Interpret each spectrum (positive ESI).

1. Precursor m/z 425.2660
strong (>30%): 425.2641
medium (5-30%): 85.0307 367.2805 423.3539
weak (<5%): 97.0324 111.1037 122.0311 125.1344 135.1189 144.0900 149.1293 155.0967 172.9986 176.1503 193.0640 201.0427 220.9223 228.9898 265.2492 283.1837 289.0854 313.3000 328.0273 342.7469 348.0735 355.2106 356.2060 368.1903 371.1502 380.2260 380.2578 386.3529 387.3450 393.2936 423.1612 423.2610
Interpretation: Tentative composition C27H37O4+. A better scan would help confirm this. Eluted at 396 s.

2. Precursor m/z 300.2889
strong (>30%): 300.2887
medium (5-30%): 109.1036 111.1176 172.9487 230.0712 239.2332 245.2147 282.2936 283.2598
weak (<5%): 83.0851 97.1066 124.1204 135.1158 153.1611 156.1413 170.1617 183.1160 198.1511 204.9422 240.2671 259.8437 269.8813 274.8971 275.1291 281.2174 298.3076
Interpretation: The ion is C18H38NO2+. Eluted at 397 s.

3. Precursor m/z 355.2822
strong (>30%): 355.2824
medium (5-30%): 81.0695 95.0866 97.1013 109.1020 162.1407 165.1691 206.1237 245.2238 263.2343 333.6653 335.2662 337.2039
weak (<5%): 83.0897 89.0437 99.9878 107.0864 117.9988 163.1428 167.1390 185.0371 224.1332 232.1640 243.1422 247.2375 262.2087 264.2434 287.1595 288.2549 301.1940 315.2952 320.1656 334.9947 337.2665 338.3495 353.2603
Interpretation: Tentative composition C21H39O4+. Eluted at 397 s.

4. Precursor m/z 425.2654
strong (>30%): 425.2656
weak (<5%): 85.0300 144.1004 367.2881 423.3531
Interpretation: Tentative composition C27H37O4+. A better scan would help confirm this. Eluted at 399 s.

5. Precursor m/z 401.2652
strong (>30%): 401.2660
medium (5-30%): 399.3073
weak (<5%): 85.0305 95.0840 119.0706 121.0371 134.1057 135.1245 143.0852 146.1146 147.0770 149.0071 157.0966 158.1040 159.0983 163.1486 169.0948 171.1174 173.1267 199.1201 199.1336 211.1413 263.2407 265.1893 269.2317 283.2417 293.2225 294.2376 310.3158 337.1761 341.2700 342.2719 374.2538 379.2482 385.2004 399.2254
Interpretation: Tentative composition C23H38NaO4+. Another ion of the same compound would help confirm this. Eluted at 399 s.

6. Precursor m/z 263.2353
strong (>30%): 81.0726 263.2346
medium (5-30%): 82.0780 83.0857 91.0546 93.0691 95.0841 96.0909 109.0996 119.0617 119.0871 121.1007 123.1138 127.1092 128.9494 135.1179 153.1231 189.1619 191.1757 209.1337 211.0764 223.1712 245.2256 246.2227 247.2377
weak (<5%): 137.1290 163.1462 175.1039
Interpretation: The ion is C18H31O+. Possibly formed in the source. Eluted at 401 s.

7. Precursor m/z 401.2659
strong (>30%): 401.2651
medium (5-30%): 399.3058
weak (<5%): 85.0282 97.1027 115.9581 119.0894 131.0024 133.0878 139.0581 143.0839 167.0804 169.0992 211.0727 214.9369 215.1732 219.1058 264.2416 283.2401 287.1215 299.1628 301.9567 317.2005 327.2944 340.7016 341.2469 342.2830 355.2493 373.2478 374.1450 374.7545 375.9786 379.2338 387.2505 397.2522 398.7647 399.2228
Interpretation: The ion is C23H38NaO4+. Another ion of the same compound would help confirm this. Eluted at 402 s.

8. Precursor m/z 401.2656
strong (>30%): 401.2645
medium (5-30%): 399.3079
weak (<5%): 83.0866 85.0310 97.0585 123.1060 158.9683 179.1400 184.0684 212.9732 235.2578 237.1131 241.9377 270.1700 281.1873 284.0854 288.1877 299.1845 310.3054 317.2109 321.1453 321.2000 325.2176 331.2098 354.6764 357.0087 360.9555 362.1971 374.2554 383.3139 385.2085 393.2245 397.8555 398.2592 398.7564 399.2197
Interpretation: The ion is C23H38NaO4+. Another ion of the same compound would help confirm this. Eluted at 403 s.

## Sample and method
Sample origin: Homo sapiens
Mass spectrometer: impact
Run details: material: feces; method: C18 reverse phase, ESI positive, Maxis Impact HD; extract: ethanol-water (9:1); time: day 12; clinical group: healthy
Title: Malawi Legume Study
